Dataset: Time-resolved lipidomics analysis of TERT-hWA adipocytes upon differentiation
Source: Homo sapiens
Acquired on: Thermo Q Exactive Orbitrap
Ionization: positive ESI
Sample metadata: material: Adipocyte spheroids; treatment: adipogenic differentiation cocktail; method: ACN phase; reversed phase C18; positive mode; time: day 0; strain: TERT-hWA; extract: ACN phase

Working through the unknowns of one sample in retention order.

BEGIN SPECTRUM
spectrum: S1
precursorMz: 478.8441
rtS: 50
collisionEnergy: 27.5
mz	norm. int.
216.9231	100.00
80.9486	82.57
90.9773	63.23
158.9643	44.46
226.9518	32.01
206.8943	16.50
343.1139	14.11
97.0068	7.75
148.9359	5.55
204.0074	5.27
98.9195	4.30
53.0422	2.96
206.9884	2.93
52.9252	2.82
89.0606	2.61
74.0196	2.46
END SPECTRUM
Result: Reads as inorganic or metal-containing ion.

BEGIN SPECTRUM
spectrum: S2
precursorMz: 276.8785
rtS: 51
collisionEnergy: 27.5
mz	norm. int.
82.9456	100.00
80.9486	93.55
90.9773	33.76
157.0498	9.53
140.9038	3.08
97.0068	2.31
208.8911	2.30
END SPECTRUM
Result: Reads as inorganic or metal-containing ion.

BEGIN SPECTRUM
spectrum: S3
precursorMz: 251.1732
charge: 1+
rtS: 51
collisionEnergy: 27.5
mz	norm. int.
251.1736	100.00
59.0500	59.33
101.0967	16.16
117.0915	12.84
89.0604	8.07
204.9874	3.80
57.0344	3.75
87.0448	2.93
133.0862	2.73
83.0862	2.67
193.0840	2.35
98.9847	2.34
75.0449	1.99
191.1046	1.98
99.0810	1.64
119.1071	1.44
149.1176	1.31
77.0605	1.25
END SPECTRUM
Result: By mass alone: 117.0915 C6H13O2+, 101.0967 C6H13O+, 89.0604 C4H9O2+.

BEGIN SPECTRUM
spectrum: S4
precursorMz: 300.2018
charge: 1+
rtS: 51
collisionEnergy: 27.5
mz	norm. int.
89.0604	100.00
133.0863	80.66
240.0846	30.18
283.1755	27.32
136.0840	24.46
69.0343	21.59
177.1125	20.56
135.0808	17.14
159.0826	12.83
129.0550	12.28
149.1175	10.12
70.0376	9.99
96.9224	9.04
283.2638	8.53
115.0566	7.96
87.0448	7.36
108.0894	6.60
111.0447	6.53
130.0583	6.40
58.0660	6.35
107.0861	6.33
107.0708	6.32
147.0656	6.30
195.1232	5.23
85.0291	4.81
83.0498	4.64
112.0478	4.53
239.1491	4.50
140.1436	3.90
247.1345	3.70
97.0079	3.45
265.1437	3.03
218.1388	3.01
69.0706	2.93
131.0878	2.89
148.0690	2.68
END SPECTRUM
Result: Tentatively Hexaethylene glycol, OCCOCCOCCOCCOCCOCCO (C12H26O7, [M+NH4]+). A better scan would help confirm this.
Annotated peaks: 283.1755 = C12H27O7+; 239.1491 = C10H23O6+; 195.1232 = C8H19O5+; 149.1175 = C7H17O3+; 147.0656 = C6H11O4+; 135.0808 = C9H11O+; 133.0863 = C6H13O3+; 129.0550 = C6H9O3+; 111.0447 = C6H7O2+; 107.0861 = C8H11+; 107.0708 = C4H11O3+; 89.0604 = C4H9O2+; 87.0448 = C4H7O2+; 85.0291 = C4H5O2+; 83.0498 = C5H7O+; 69.0343 = C4H5O+
Chance of each structure for C12H26O7 [M+NH4]+: 0.53 Hexaethylene glycol, OCCOCCOCCOCCOCCOCCO; 0.47 none of these

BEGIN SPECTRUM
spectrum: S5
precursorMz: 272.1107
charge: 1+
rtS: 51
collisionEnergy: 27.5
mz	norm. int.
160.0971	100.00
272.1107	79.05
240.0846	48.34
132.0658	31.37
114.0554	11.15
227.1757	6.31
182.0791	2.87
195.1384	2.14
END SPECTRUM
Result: Candidate ion formulas, none certain: C10H19NNaO6+ (71% of fragment height). Losses from the precursor: CH4O to 240.0846. By mass alone: 160.0971 C7H14NO3+, 132.0658 C5H10NO3+, 114.0554 C5H8NO2+.

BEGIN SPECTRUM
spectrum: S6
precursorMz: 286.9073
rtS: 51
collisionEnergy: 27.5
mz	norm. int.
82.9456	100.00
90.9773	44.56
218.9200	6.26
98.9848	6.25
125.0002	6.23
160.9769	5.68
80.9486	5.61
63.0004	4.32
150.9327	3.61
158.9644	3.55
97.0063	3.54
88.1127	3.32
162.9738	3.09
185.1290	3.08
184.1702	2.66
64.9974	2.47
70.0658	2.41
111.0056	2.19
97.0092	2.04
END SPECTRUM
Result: Reads as inorganic or metal-containing ion.

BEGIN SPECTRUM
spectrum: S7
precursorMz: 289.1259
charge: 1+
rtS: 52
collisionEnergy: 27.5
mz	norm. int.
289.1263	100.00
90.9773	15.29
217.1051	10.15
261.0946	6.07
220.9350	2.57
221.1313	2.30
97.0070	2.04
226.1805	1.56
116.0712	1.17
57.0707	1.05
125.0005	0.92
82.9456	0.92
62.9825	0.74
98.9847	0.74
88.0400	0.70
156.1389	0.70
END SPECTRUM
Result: Composition C11H22NaO7+; not identified further. Another ion of the same compound would help confirm this.

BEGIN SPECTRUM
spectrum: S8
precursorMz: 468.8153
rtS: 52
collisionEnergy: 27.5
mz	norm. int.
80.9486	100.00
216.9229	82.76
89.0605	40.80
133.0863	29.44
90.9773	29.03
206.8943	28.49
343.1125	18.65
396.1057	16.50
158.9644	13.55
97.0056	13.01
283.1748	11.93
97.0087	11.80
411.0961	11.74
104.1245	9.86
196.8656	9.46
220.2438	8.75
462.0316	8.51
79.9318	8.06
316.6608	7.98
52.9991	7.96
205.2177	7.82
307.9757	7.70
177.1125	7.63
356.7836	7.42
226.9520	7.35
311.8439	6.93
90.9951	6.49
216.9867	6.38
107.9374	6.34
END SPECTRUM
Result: Reads as inorganic or metal-containing ion. A better scan would help confirm this.

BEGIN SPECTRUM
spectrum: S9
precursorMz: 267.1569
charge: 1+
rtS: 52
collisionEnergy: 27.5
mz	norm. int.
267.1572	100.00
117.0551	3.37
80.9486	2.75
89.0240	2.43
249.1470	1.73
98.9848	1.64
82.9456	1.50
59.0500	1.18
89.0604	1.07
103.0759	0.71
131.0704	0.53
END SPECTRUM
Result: Tentatively Brassylic acid, O=C(O)CCCCCCCCCCCC(=O)O or a related isomer (C13H24O4, [M+Na]+). Class: Fatty Acyls.
Annotated peaks: 267.1572 = C13H24NaO4+ (precursor); 249.1470 = C13H22NaO3+; 131.0704 = C6H11O3+; 117.0551 = C5H9O3+; 103.0759 = C5H11O2+; 89.0604 = C4H9O2+; 89.0240 = C3H5O3+; 59.0500 = C3H7O+
Chance of each structure for C13H24O4 [M+Na]+: 0.65 Brassylic acid, O=C(O)CCCCCCCCCCCC(=O)O; 0.35 none of these

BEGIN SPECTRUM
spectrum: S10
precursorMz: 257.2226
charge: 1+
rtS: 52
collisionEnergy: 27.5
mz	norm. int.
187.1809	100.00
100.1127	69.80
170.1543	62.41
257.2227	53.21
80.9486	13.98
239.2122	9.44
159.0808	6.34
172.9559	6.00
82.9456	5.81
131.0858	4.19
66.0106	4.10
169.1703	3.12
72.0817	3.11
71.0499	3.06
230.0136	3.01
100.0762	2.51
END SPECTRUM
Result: Likely formula C14H28N2O2 ([M+H]+, ion C14H29N2O2+). The spectrum may be mixed.
Annotated peaks: 257.2227 = C14H29N2O2+ (precursor); 239.2122 = C14H27N2O+; 187.1809 = C10H23N2O+; 170.1543 = C10H20NO+; 131.0858 = C10H11+; 100.1127 = C6H14N+
Chance of each structure for C14H28N2O2 [M+H]+: 0.30 N-[6-(butanoylamino)hexyl]butanamide, CCCC(=O)NCCCCCCNC(=O)CCC; 0.70 none of these

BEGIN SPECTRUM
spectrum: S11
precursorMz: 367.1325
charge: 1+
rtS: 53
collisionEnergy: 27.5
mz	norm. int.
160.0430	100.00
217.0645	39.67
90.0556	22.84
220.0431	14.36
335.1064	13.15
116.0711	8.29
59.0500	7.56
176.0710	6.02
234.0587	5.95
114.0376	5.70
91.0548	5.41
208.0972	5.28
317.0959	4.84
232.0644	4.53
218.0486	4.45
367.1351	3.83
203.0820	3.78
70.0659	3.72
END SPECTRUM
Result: [M+H]+ of C17H22N2O5S, probably COC(=O)C(NC(=O)Cc1ccccc1)C1NC(C(=O)O)C(C)(C)S1. Class: Carboxylic acids and derivatives.
Annotated peaks: 367.1351 = C17H23N2O5S+ (precursor); 335.1064 = C16H19N2O4S+; 317.0959 = C16H17N2O3S+; 234.0587 = C12H12NO2S+; 232.0644 = C9H14NO4S+; 220.0431 = C11H10NO2S+; 218.0486 = C8H12NO4S+; 208.0972 = C11H14NO3+; 176.0710 = C10H10NO2+; 160.0430 = C6H10NO2S+; 116.0711 = C5H10NO2+; 114.0376 = C5H8NS+; 91.0548 = C7H7+ benzyl/tropylium; 90.0556 = C3H8NO2+; 59.0500 = C3H7O+
Chance of each structure for C17H22N2O5S [M+H]+: 0.72 COC(=O)C(NC(=O)Cc1ccccc1)C1NC(C(=O)O)C(C)(C)S1; 0.28 none of these

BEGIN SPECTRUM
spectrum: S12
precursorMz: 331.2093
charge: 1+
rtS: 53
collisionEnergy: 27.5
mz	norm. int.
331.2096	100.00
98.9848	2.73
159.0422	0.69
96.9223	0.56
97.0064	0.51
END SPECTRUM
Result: Tentatively PPG (5), CC(O)COC(C)COC(C)COC(C)COC(C)CO or a related isomer (C15H32O6, [M+Na]+). Class: Organooxygen compounds. Another ion of the same compound would help confirm this.

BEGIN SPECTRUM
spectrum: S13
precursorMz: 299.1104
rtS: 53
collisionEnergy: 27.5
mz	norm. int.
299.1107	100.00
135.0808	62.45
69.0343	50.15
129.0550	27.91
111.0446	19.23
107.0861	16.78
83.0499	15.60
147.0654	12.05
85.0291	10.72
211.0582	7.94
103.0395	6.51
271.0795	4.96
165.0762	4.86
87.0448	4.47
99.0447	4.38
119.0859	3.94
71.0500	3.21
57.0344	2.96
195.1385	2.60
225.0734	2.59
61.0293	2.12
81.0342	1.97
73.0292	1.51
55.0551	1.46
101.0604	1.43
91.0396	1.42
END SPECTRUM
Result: Likely formula C12H20O7 ([M+Na]+, ion C12H20NaO7+). The spectrum may be mixed.
Annotated peaks: 299.1107 = C12H20NaO7+ (precursor); 271.0795 = C10H16NaO7+; 225.0734 = C9H14NaO5+; 211.0582 = C8H12NaO5+; 165.0762 = C6H13O5+; 147.0654 = C6H11O4+; 135.0808 = C9H11O+; 129.0550 = C6H9O3+; 119.0859 = C9H11+; 111.0446 = C6H7O2+; 107.0861 = C8H11+; 103.0395 = C4H7O3+; 99.0447 = C5H7O2+; 87.0448 = C4H7O2+; 85.0291 = C4H5O2+; 83.0499 = C5H7O+; 71.0500 = C4H7O+; 69.0343 = C4H5O+; 57.0344 = C3H5O+
Chance of each structure for C12H20O7 [M+Na]+: 0.49 3R-[3R-(3R-Hydroxybutyryloxy)-butyryloxy)buteric acid, CC(O)CC(=O)OC(C)CC(=O)OC(C)CC(=O)O; 0.51 none of these

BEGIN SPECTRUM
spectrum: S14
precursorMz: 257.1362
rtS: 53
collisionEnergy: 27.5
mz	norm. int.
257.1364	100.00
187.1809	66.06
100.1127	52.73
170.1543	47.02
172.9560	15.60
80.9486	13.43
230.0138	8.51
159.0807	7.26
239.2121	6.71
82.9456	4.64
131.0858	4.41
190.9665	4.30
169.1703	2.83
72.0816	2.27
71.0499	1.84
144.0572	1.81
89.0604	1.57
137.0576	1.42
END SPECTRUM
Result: By mass alone: 131.0858 C10H11+, 100.1127 C6H14N+. The spectrum may be mixed.

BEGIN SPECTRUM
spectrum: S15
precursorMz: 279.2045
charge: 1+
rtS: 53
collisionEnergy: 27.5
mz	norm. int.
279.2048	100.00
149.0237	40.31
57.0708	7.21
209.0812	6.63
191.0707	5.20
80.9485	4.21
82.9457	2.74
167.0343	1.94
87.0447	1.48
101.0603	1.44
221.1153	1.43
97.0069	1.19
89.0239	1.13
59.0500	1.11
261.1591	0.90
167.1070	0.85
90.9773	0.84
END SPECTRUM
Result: Composition C14H28N2NaO2+; not identified further. Another ion of the same compound would help confirm this. The spectrum may be mixed.

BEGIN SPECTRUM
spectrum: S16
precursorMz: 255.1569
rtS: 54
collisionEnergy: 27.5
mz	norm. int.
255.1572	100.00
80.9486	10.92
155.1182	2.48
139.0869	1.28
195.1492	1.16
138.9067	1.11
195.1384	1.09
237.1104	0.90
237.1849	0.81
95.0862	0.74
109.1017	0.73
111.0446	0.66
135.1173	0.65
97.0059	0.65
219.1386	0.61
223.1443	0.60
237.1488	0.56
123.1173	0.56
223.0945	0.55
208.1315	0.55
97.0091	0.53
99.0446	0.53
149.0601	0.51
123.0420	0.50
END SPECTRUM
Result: Unknown. The spectrum may be mixed.
